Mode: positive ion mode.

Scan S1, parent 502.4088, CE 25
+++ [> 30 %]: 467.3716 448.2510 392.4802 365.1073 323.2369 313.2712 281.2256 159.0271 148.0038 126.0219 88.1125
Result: The ion is C28H56NO6+. This scan alone may not settle the call. Some main peaks are unassigned, so the spectrum may be mixed. The spectrum may be mixed. Retention 0.9 min.

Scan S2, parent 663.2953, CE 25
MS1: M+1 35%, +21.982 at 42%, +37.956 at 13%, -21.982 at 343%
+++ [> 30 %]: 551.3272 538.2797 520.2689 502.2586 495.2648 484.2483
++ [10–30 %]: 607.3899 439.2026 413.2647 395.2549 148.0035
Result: Unassigned. Retention 1.0 min.

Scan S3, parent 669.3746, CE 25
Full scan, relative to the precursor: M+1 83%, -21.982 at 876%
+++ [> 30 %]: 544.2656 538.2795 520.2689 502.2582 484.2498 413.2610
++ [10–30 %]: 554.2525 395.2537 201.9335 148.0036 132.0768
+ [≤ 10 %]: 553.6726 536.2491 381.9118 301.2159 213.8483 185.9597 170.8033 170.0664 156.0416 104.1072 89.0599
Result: Small ions: 104.1072 C5H14NO+, 89.0599 C4H9O2+. Retention 1.1 min.

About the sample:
Acquired on: Thermo Q Exactive Plus Orbitrap
Method: positive mode, reversed phase C18
Run type: pooled QC
Sample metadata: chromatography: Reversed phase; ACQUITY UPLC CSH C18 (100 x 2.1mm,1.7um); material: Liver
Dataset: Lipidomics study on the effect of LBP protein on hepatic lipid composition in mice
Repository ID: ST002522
